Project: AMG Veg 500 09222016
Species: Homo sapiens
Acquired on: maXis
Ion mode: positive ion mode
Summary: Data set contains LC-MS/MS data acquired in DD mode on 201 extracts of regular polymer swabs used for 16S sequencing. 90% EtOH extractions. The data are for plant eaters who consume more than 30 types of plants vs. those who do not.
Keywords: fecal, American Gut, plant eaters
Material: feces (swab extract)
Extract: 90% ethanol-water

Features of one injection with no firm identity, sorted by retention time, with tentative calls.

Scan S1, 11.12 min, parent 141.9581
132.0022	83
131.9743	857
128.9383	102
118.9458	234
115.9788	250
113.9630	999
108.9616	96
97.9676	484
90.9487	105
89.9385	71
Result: Likely inorganic or metal-containing ion. Estimated probability 0.80.

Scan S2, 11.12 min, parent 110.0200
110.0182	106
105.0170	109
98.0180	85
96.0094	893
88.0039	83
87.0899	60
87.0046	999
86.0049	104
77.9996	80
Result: Probably not a sample metabolite as such: magnesium adduct ion, MgC2H4N3O+. This scan alone may not settle the call. Estimated probability 0.90.

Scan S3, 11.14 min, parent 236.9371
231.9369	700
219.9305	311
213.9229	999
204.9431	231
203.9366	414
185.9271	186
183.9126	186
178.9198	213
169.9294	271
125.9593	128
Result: Likely inorganic or metal-containing ion. Estimated probability 0.80.

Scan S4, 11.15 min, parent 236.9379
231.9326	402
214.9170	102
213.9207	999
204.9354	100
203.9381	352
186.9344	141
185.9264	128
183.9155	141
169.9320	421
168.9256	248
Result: Likely inorganic or metal-containing ion. Estimated probability 0.80.

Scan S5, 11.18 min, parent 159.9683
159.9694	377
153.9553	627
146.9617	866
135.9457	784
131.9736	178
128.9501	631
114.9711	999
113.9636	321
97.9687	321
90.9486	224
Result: Likely inorganic or metal-containing ion. Estimated probability 0.80.

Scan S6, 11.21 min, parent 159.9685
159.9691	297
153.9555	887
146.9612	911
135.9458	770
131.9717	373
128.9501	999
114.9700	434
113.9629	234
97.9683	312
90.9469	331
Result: Likely inorganic or metal-containing ion. Estimated probability 0.80.

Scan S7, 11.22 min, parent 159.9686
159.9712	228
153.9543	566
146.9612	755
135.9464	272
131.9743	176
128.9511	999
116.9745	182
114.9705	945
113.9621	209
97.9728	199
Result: Likely inorganic or metal-containing ion. Estimated probability 0.80.

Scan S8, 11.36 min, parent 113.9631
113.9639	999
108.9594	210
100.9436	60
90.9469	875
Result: Probably not a sample metabolite as such: iron adduct ion, FeC2H4NO+. This scan alone may not settle the call. Estimated probability 0.91.

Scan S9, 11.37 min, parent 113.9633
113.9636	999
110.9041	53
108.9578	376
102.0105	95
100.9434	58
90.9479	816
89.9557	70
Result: Likely inorganic or metal-containing ion. Estimated probability 0.80.

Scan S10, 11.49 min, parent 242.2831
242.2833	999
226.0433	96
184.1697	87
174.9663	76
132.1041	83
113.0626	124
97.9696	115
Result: Ion formula C16H36N+; adduct and structure open. This scan alone may not settle the call.

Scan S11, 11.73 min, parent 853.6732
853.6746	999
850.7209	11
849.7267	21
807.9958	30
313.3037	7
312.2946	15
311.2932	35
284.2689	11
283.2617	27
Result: Ion formula probably C48H94NaO10+. Another ion of the same compound would help confirm this.

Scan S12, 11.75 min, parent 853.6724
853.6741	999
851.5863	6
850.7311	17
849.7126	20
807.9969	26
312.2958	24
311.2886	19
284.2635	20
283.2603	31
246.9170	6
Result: Ion formula probably C48H94NaO10+. Another ion of the same compound would help confirm this.

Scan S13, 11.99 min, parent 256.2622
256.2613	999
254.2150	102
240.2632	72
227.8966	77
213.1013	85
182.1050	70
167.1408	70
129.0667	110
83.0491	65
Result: Ion formula probably C16H34NO+. This scan alone may not settle the call.

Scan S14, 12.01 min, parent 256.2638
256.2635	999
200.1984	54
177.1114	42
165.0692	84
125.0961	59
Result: Ion formula probably C16H34NO+. This scan alone may not settle the call.

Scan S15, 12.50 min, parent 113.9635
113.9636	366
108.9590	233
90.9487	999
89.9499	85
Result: Probably not a sample metabolite as such: iron adduct ion, FeC2H4NO+. This scan alone may not settle the call. Estimated probability 0.94.
